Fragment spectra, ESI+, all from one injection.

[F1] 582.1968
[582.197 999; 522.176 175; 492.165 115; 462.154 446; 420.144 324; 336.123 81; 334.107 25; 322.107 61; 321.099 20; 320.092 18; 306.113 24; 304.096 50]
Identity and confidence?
Precursor loses C2H4O2 to 522.176, C6H10O5 to 420.144. Candidate ion formulas, none certain: C30H32NO11+, score 0.67. If C30H32NO11+: fragments: 522.176 C28H28NO9+, 492.165 C27H26NO8+, 462.154 C26H24NO7+, 420.144 C24H22NO6+, 336.123 C20H18NO4+, 334.107 C20H16NO4+, 322.107 C19H16NO4+, 320.092 C19H14NO4+, 306.113 C19H16NO3+, 304.096 C19H14NO3+. Energy setting: 27.5.

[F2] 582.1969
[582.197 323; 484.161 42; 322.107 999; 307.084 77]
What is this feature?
Candidate ion formulas, none certain: C30H32NO11+, score 0.70. If C30H32NO11+: fragment formulas: 484.161 C25H26NO9+, 322.107 C19H16NO4+. Energy setting: 27.5.

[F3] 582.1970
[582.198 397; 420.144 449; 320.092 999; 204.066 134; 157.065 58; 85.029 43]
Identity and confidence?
Precursor loses C6H10O5 to 420.144. Candidate ion formulas, none certain: C30H32NO11+, score 0.67. If C30H32NO11+: assigned ions: 420.144 C24H22NO6+, 320.092 C19H14NO4+, 204.066 C11H10NO3+, 157.065 C11H9O+, 85.029 C4H5O2+. Energy setting: 27.5.

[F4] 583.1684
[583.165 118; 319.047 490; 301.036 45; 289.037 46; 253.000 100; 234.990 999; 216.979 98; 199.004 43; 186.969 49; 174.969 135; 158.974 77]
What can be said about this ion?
Candidate ion formulas, none certain: C21H38NaO13P2+, score 0.15. Energy setting: 27.5.

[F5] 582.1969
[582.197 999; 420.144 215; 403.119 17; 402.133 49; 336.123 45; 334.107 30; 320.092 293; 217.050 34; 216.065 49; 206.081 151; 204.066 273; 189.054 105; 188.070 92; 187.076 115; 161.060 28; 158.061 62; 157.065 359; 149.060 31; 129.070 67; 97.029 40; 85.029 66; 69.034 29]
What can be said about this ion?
Tentative composition C30H32NO11+. Energy setting: 27.5.
Peak assignments: 582.197 precursor | 420.144 C24H22NO6+ | 403.119 C24H19O6+ | 402.133 C24H20NO5+ | 336.123 C20H18NO4+ | 334.107 C20H16NO4+ | 320.092 C19H14NO4+ | 217.050 C12H9O4+ | 216.065 C12H10NO3+ | 206.081 C11H12NO3+ | 204.066 C11H10NO3+ | 189.054 C11H9O3+ | 188.070 C11H10NO2+ | 187.076 C12H11O2+ | 161.060 C10H9O2+ | 158.061 C10H8NO+ | 157.065 C11H9O+ | 149.060 C9H9O2+ | 129.070 C10H9+ | 97.029 C5H5O2+ | 85.029 C4H5O2+ | 69.034 C4H5O+

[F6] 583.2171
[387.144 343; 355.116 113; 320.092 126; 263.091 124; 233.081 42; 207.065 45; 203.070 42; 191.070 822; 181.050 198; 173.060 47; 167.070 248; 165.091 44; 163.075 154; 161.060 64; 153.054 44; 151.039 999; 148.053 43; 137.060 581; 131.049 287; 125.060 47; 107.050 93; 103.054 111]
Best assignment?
C31H35O11+; most likely C31H34O11 as [M+H]+. No structure assigned. Class: Furanoid lignans. Energy setting: 27.5.
Peak assignments: 387.144 C21H23O7+ | 263.091 C14H15O5+ | 233.081 C13H13O4+ | 207.065 C11H11O4+ | 203.070 C12H11O3+ | 191.070 C11H11O3+ | 181.050 C9H9O4+ | 173.060 C11H9O2+ | 167.070 C9H11O3+ | 165.091 C10H13O2+ | 163.075 C10H11O2+ | 161.060 C10H9O2+ | 153.054 C8H9O3+ | 151.039 C8H7O3+ | 137.060 C8H9O2+ | 131.049 C9H7O+ | 125.060 C7H9O2+ | 107.050 C7H7O+ | 103.054 C8H7+

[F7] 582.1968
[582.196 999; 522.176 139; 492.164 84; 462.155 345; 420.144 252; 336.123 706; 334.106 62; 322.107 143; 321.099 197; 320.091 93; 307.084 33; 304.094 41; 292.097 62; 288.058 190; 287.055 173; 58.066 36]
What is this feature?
Precursor loses C2H4O2 to 522.176, C6H10O5 to 420.144. Candidate ion formulas, none certain: C30H32NO11+, score 0.65. If C30H32NO11+: main product ions: 522.176 C28H28NO9+, 492.164 C27H26NO8+, 462.155 C26H24NO7+, 420.144 C24H22NO6+, 336.123 C20H18NO4+, 334.106 C20H16NO4+, 322.107 C19H16NO4+, 320.091 C19H14NO4+, 292.097 C18H14NO3+, 287.055 C15H11O6+, 58.066 C3H8N+. Energy setting: 27.5.

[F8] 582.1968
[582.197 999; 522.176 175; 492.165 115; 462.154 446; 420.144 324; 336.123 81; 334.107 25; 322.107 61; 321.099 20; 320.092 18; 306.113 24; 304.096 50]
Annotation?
Precursor loses C2H4O2 to 522.176, C6H10O5 to 420.144. Candidate ion formulas, none certain: C30H32NO11+, score 0.67. If C30H32NO11+: fragments: 522.176 C28H28NO9+, 492.165 C27H26NO8+, 462.154 C26H24NO7+, 420.144 C24H22NO6+, 336.123 C20H18NO4+, 334.107 C20H16NO4+, 322.107 C19H16NO4+, 320.092 C19H14NO4+, 306.113 C19H16NO3+, 304.096 C19H14NO3+. Energy setting: 27.5.

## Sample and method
Source given for the study: Coptis chinensis
MS platform: Q Exactive
Study: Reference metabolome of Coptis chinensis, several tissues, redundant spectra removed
